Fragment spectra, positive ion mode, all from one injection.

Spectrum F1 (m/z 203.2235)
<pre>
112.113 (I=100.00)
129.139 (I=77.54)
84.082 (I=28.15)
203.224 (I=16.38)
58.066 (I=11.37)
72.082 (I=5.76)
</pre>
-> The ion is C10H27N4+. Estimated probability 1.00. Observed at 18 s.
Peaks:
58.066: C3H8N+ (loss of C7H19N3)
72.082: C4H10N+ (loss of C6H17N3)
84.082: C5H10N+ (loss of C5H17N3)
129.139: C7H17N2+ (loss of C3H10N2)
203.224: C10H27N4+ precursor

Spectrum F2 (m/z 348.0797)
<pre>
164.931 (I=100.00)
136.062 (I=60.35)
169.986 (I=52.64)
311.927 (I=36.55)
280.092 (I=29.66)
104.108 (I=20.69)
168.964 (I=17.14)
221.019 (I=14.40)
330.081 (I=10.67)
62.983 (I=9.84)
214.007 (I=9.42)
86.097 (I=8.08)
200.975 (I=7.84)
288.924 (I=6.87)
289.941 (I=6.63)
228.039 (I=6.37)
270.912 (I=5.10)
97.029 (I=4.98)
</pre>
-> Low-mass fragments fit 104.108 C5H14NO+, 86.097 C5H12N+. Possible markers: 104.108 (choline). No confident formula. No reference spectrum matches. Observed at 19 s.

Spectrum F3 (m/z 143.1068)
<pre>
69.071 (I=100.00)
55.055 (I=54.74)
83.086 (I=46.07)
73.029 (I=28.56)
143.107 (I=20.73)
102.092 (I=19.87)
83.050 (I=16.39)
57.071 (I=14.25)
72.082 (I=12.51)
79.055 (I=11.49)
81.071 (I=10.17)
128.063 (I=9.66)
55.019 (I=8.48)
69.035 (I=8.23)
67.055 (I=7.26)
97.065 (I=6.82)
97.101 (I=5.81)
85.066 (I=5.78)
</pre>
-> Likely formula C8H14O2 ([M+H]+, ion C8H15O2+). Likely class: Lactones. Estimated probability 0.74. Observed at 10 s.
Possible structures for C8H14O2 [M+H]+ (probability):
gamma-Octanolactone, CCCCC1CCC(=O)O1 (0.21)
CCCC1CCCC(=O)O1 (0.15)
5-butan-2-yloxolan-2-one, CCC(C)C1CCC(=O)O1 (0.03)
something else (0.61)
Peaks:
55.019: C3H3O+ (loss of C5H12O)
55.055: C4H7+ (loss of C4H8O2)
57.071: C4H9+ (loss of C4H6O2)
67.055: C5H7+ (loss of C3H8O2)
69.035: C4H5O+ (loss of C4H10O)
69.071: C5H9+ (loss of C3H6O2)
73.029: C3H5O2+ (loss of C5H10)
79.055: C6H7+ (loss of C2H8O2)
81.071: C6H9+ (loss of C2H6O2)
83.050: C5H7O+ (loss of C3H8O)
83.086: C6H11+ (loss of C2H4O2)
85.066: C5H9O+ (loss of C3H6O)
97.065: C6H9O+ (loss of C2H6O)
97.101: C7H13+ (loss of CH2O2)
143.107: C8H15O2+ precursor

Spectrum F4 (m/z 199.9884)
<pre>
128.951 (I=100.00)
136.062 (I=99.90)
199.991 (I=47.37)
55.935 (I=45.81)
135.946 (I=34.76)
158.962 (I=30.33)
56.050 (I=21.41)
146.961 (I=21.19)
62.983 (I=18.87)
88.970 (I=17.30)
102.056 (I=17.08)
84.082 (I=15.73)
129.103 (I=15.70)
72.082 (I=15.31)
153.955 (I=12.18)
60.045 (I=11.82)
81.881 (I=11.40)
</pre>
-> Likely inorganic or metal-containing ion. A better scan would help confirm this. Estimated probability 0.78. Observed at 14 s.

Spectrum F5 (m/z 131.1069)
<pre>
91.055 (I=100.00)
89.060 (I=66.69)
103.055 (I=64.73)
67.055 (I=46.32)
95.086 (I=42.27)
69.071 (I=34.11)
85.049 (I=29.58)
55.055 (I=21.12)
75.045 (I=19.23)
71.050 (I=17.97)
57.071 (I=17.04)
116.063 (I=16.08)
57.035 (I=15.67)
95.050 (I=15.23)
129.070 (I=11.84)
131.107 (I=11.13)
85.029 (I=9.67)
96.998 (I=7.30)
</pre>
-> Likely formula C7H14O2 ([M+H]+, ion C7H15O2+). Estimated probability 0.97. Observed at 8 s.
Possible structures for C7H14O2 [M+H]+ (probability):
Heptanoate, CCCCCCC(=O)O (0.45)
something else (0.55)
Peaks:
55.055: C4H7+ (loss of C3H8O2)
57.035: C3H5O+ (loss of C4H10O)
57.071: C4H9+ (loss of C3H6O2)
67.055: C5H7+ (loss of C2H8O2)
69.071: C5H9+ (loss of C2H6O2)
71.050: C4H7O+ (loss of C3H8O)
75.045: C3H7O2+ (loss of C4H8)
95.086: C7H11+ (loss of 2 H2O)
131.107: C7H15O2+ precursor

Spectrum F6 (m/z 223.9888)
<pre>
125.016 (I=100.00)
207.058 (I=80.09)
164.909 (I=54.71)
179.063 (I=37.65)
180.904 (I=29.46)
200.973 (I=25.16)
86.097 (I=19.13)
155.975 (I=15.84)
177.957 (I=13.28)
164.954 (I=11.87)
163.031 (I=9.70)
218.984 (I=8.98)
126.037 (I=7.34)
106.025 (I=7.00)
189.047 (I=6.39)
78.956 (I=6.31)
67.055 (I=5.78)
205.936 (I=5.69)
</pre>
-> Likely inorganic or metal-containing ion. A better scan would help confirm this. Estimated probability 0.78. Observed at 14 s.

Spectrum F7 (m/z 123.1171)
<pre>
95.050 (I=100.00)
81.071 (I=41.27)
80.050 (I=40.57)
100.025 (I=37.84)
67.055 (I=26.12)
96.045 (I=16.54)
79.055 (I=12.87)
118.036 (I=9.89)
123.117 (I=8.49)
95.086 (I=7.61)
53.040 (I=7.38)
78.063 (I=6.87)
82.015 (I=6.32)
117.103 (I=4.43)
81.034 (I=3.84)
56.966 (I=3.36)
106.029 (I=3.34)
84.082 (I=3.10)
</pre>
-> Best ion formula, uncertain: C9H15+. Observed at 14 s.

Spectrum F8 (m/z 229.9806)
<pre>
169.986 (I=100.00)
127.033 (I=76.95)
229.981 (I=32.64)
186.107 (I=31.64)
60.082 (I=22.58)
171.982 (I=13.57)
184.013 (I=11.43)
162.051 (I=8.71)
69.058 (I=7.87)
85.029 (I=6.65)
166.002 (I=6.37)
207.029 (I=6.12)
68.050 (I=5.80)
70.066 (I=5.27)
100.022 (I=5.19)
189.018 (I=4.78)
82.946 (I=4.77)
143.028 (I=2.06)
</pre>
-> No confident formula. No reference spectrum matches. Observed at 18 s.

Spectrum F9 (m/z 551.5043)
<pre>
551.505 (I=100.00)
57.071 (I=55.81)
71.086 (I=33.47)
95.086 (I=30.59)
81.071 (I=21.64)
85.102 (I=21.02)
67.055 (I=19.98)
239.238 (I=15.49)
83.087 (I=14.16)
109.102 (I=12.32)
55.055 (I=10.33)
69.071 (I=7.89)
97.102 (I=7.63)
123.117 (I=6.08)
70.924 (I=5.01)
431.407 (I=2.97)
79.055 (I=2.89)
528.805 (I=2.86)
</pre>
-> Best ion formula, uncertain: C35H67O4+. Observed at 6 s.
Peaks:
55.055: C4H7+
57.071: C4H9+
67.055: C5H7+
69.071: C5H9+
71.086: C5H11+
79.055: C6H7+
81.071: C6H9+
83.087: C6H11+
85.102: C6H13+
95.086: C7H11+
97.102: C7H13+
109.102: C8H13+
123.117: C9H15+
239.238: C16H31O+
551.505: C35H67O4+ precursor

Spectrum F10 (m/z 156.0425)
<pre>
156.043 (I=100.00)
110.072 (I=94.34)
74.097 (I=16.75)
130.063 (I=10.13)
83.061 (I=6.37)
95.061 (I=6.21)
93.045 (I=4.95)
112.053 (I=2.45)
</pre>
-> Low-mass fragments fit 93.045 C5H5N2+. No confident formula. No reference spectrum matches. Observed at 17 s.

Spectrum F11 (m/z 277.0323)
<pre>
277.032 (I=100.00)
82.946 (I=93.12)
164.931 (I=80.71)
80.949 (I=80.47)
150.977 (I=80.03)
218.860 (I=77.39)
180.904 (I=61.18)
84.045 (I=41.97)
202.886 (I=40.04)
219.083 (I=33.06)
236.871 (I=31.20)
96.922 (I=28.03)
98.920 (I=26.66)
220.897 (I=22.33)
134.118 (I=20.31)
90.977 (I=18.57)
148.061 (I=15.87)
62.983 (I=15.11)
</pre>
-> Likely inorganic or metal-containing ion. Estimated probability 0.80. Observed at 17 s.

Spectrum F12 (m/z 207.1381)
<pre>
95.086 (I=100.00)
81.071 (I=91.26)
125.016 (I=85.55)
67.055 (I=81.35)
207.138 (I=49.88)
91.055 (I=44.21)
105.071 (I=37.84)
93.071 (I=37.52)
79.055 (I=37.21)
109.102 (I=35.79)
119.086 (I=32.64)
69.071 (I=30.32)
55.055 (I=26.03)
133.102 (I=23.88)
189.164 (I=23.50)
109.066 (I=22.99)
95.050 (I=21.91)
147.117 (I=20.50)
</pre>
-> The ion is C13H19O2+. A better scan would help confirm this. Estimated probability 0.98. Observed at 7 s.
Peaks:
55.055: C4H7+ (loss of C9H12O2)
67.055: C5H7+ (loss of C8H12O2)
69.071: C5H9+ (loss of C8H10O2)
79.055: C6H7+ (loss of C7H12O2)
81.071: C6H9+ (loss of C7H10O2)
91.055: C7H7+ (loss of C6H12O2)
93.071: C7H9+ (loss of C6H10O2)
95.050: C6H7O+ (loss of C7H12O)
95.086: C7H11+ (loss of C6H8O2)
105.071: C8H9+ (loss of C5H10O2)
109.066: C7H9O+ (loss of C6H10O)
109.102: C8H13+ (loss of C5H6O2)
119.086: C9H11+ (loss of C4H8O2)
133.102: C10H13+ (loss of C3H6O2)
207.138: C13H19O2+ precursor

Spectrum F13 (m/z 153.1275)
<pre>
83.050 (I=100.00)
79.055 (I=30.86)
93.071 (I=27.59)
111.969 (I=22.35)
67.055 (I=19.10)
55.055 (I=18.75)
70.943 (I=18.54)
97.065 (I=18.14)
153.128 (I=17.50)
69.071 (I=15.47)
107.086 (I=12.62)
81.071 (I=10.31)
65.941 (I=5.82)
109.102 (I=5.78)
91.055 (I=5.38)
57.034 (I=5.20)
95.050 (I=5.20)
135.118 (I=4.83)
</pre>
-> Tentatively 2,4-Decadienal, CCCCCC=CC=CC=O or a related isomer (C10H16O, [M+H]+). Estimated probability 0.55. Observed at 13 s.
Possible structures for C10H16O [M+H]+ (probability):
2,4-Decadienal, CCCCCC=CC=CC=O (0.55)
dec-1-en-4-yn-3-ol, C=CC(O)C#CCCCCC (0.07)
something else (0.38)
Peaks:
55.055: C4H7+ (loss of C6H10O)
57.034: C3H5O+ (loss of C7H12)
67.055: C5H7+ (loss of C5H10O)
69.071: C5H9+ (loss of C5H8O)
79.055: C6H7+ (loss of C4H10O)
81.071: C6H9+ (loss of C4H8O)
83.050: C5H7O+ (loss of C5H10)
91.055: C7H7+ (loss of C3H10O)
93.071: C7H9+ (loss of C3H8O)
95.050: C6H7O+ (loss of C4H10)
97.065: C6H9O+ (loss of C4H8)
107.086: C8H11+ (loss of C2H6O)
109.102: C8H13+ (loss of C2H4O)
135.118: C10H15+ (loss of H2O)
153.128: C10H17O+ precursor

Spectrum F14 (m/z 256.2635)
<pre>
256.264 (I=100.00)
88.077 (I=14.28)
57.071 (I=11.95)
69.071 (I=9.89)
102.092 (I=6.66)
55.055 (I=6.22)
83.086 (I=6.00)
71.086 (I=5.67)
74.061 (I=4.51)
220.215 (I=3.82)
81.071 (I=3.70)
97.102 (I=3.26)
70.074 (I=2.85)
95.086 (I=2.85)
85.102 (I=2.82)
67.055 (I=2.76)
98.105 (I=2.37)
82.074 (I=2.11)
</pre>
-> Tentatively Palmitamide, CCCCCCCCCCCCCCCC(N)=O or a related isomer (C16H33NO, [M+H]+). Estimated probability 0.58. Observed at 11 s.
Possible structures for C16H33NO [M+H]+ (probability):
Palmitamide, CCCCCCCCCCCCCCCC(N)=O (0.58)
something else (0.42)
Peaks:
55.055: C4H7+
57.071: C4H9+ (loss of C12H25NO)
67.055: C5H7+ (loss of C11H27NO)
69.071: C5H9+ (loss of C11H25NO)
71.086: C5H11+ (loss of C11H23NO)
74.061: C3H8NO+ (loss of C13H26)
81.071: C6H9+ (loss of C10H25NO)
83.086: C6H11+ (loss of C10H23NO)
85.102: C6H13+ (loss of C10H21NO)
88.077: C4H10NO+ (loss of C12H24)
95.086: C7H11+ (loss of C9H23NO)
97.102: C7H13+ (loss of C9H21NO)
102.092: C5H12NO+ (loss of C11H22)
256.264: C16H34NO+ precursor

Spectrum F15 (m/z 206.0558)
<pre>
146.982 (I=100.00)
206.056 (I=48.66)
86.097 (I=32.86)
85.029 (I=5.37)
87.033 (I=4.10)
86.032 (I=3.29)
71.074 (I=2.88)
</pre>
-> [M+Na]+ of C5H14NO4P, probably Phosphocholine, C[N+](C)(C)CCOP(=O)([O-])O. Likely class: Organic phosphoric acids and derivatives. Estimated probability 0.90. Observed at 15 s.
Possible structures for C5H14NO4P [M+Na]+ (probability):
Phosphocholine, C[N+](C)(C)CCOP(=O)([O-])O (0.90)
something else (0.10)
Peaks:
86.097: C5H12N+ (loss of H2NaO4P)
146.982: C2H5NaO4P+ (loss of C3H9N)
206.056: C5H14NNaO4P+ precursor

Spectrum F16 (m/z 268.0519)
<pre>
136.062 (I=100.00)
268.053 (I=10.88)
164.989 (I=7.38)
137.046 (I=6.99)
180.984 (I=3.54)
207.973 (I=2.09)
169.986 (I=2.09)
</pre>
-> The ion is C9H15KN3O2S+. Another ion of the same compound would help confirm this. Observed at 18 s.

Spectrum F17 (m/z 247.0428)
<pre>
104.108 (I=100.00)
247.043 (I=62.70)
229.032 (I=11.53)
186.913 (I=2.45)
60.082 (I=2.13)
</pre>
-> The ion is C7H12NaO8+. A better scan would help confirm this. Some main peaks are unassigned, so the spectrum may be mixed. Observed at 18 s.

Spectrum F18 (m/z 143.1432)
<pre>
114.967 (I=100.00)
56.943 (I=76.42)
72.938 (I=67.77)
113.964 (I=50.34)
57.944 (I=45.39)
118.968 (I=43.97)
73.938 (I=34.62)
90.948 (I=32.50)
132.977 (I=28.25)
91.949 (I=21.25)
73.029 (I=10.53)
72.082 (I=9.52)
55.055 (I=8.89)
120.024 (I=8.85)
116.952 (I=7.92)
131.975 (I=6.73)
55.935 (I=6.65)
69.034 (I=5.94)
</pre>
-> Likely inorganic or metal-containing ion. Estimated probability 0.80. Observed at 14 s.

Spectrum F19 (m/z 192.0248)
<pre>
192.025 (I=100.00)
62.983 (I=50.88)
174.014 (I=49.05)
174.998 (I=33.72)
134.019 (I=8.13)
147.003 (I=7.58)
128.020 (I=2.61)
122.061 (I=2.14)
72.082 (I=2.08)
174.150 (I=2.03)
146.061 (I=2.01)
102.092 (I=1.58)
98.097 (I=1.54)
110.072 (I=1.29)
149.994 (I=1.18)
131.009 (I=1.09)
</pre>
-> Mass differences fit NH3 to 174.998, H2O to 174.014, CH3NO to 147.003, C5H7NO3 to 62.983. No confident formula. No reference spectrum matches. Observed at 18 s.

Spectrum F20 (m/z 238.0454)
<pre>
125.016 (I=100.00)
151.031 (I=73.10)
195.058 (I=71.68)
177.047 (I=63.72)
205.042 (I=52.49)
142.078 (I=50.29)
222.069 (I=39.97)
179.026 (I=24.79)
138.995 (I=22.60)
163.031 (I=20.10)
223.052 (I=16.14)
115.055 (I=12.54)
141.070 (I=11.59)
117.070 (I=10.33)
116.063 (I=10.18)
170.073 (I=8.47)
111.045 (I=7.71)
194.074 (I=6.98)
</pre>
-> The ion is C5H14NNaO6P+. A better scan would help confirm this. Some main peaks are unassigned, so the spectrum may be mixed. Observed at 18 s.

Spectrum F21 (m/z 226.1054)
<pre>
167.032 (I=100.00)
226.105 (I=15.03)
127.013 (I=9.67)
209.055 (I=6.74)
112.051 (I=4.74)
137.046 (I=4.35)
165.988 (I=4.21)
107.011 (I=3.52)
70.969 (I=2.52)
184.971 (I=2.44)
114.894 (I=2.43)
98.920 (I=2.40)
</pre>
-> [M+Na]+ of C9H17NO4, probably Acetylcarnitine, CC(=O)OC(CC(=O)O)C[N+](C)(C)C. A better scan would help confirm this. Estimated probability 0.80. Observed at 18 s.
Possible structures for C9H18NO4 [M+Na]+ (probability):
Acetylcarnitine, CC(=O)OC(CC(=O)O)C[N+](C)(C)C (0.80)
something else (0.20)
Peaks:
167.032: C6H8NaO4+ (loss of C3H9N)
226.105: C9H17NNaO4+ precursor

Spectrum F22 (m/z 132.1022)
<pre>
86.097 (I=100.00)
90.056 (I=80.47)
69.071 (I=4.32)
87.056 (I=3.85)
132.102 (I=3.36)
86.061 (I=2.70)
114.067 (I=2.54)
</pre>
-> Tentatively Leucine, CC(C)CC(N)C(=O)O or a related isomer (C6H13NO2, [M+H]+). Estimated probability 0.55. Observed at 19 s.
Possible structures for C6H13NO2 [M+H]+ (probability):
Leucine, CC(C)CC(N)C(=O)O (0.55)
Isoleucine, CCC(C)C(N)C(=O)O (0.06)
something else (0.39)
Peaks:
69.071: C5H9+ (loss of CH5NO2)
86.097: C5H12N+ (loss of CH2O2)
90.056: C3H8NO2+ (loss of C3H6)
132.102: C6H14NO2+ precursor

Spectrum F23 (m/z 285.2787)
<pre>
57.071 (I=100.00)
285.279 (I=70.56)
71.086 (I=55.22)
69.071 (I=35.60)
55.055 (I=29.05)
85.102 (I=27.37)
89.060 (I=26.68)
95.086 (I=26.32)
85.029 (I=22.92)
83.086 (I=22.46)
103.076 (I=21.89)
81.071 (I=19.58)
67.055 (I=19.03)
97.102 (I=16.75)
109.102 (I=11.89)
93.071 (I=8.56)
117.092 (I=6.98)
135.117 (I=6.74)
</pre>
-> Tentatively stearic acid, CCCCCCCCCCCCCCCCCC(=O)O or a related isomer (C18H36O2, [M+H]+). Likely class: Fatty Acyls. Estimated probability 0.51. Observed at 1 s.
Possible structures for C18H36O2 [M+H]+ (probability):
stearic acid, CCCCCCCCCCCCCCCCCC(=O)O (0.51)
ethyl hexadecanoate, CCCCCCCCCCCCCCCC(=O)OCC (0.06)
something else (0.43)
Peaks:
55.055: C4H7+
57.071: C4H9+
67.055: C5H7+
69.071: C5H9+
71.086: C5H11+
81.071: C6H9+
83.086: C6H11+
85.102: C6H13+
93.071: C7H9+ (loss of C11H28O2)
95.086: C7H11+ (loss of C11H26O2)
97.102: C7H13+ (loss of C11H24O2)
103.076: C5H11O2+ (loss of C13H26)
109.102: C8H13+ (loss of C10H24O2)
117.092: C6H13O2+ (loss of C12H24)
135.117: C10H15+ (loss of C8H22O2)
285.279: C18H37O2+ precursor

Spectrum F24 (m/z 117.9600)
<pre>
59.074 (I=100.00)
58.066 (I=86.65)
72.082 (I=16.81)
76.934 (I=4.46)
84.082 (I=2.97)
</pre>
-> No confident formula. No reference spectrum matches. Observed at 14 s.

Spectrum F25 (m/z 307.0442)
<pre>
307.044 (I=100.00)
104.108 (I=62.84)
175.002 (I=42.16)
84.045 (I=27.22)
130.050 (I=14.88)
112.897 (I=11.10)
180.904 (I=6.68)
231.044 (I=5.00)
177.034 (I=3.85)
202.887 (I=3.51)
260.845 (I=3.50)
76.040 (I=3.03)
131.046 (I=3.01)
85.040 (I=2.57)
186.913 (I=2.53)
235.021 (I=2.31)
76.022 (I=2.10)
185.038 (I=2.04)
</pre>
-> Mass differences fit C5H8O4 to 175.002. Low-mass fragments fit 130.050 C5H8NO3+, 104.108 C5H14NO+, 84.045 C4H6NO+. Possible markers: 104.108 (choline), 84.045 (glutamate or glutamine fragment). No confident formula. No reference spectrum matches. Observed at 16 s.

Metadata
Organism: Mus musculus
Instrument: Q Exactive Plus
Sample metadata: treatment: uninfected control; material: lung tissue; method: C8 reverse phase, positive polarity, ddMS2, Q Exactive Plus; extract: methanol-water then dichloromethane-methanol; latitude and longitude as deposited: 35.19 N, 97.44 W; health: healthy
Dataset: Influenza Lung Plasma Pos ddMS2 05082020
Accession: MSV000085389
